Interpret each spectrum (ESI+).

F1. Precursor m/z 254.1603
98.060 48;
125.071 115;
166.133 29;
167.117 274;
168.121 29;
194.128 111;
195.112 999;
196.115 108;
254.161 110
Tentatively Verpacamide A, NC(N)=NCCCC1NC(=O)C2CCCN2C1=O or a related isomer (C11H19N5O2, [M+H]+). Likely class: Carboxylic acids and derivatives. Eluted at 77 s.
Annotated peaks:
- 254.161 C11H20N5O2+ precursor
- 195.112 C10H15N2O2+
- 194.128 C10H16N3O+
- 167.117 C9H15N2O+
- 125.071 C6H9N2O+
- 98.060 C5H8NO+
Ranked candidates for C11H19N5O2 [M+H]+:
- Verpacamide A, NC(N)=NCCCC1NC(=O)C2CCCN2C1=O 0.59
- other 0.41

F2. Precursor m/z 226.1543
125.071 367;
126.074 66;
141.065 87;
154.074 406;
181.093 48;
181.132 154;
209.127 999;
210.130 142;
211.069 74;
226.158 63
Ion C11H20N3O2+, likely [M+H]+ of C11H19N3O2; structure open. Eluted at 78 s.
Annotated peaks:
- 209.127 C11H17N2O2+
- 181.132 C10H17N2O+
- 141.065 C6H9N2O2+
- 125.071 C6H9N2O+
Ranked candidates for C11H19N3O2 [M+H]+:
- NCCCCC1NC(=O)C2CCCN2C1=O 0.39
- other 0.61

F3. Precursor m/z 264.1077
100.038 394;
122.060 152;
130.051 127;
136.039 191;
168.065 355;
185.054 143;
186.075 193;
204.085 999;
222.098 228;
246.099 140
Tentative composition C10H18NO7+. This scan alone may not settle the call. Eluted at 84 s.
Annotated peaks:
- 204.085 C8H14NO5+
- 186.075 C8H12NO4+
- 168.065 C8H10NO3+
- 136.039 C7H6NO2+
- 122.060 C7H8NO+
- 100.038 C4H6NO2+

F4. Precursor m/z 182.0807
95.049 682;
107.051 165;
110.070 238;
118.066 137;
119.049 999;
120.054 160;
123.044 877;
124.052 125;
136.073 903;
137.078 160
Tentative composition C9H12NO3+. This spectrum alone may not be enough to confirm it. Eluted at 85 s.
Annotated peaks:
- 124.052 C7H8O2+•
- 123.044 C7H7O2+
- 119.049 C8H7O+
- 95.049 C6H7O+

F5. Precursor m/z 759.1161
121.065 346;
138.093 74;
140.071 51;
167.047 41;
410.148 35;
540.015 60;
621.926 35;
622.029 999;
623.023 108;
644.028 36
Low-mass fragments fit 140.071 C7H10NO2+, 121.065 C8H9O+. Eluted at 88 s.

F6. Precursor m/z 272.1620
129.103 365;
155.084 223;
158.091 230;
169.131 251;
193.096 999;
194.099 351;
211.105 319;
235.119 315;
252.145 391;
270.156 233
Low-mass fragments fit 129.103 C6H13N2O+. Eluted at 95 s.

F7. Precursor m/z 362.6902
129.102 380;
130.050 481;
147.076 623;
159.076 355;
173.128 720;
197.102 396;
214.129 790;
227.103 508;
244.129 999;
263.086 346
Low-mass fragments fit 130.050 C5H8NO3+. Eluted at 96 s.

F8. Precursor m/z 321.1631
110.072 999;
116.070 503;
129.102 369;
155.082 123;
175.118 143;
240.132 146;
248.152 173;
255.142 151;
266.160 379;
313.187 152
Low-mass fragments fit 116.070 C5H10NO2+. Eluted at 96 s.

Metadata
Organism: Staphylococcus aureus
MS platform: maXis
Preparation in this study: Supernatant adsorbed on XAD16 resin (4 h shaking), eluted with methanol, freeze-dried, resuspended; UPLC C18 (Kinetex 50x2.1 mm), maXis Q-TOF, ESI positive.
Sample metadata: strain: JE2; setting: anaerobic culture; material: culture supernatant XAD16 extract; medium: BHI liquid medium; method: C18 reversed phase, ESI positive, maXis Q-TOF; treatment: monoculture
Title: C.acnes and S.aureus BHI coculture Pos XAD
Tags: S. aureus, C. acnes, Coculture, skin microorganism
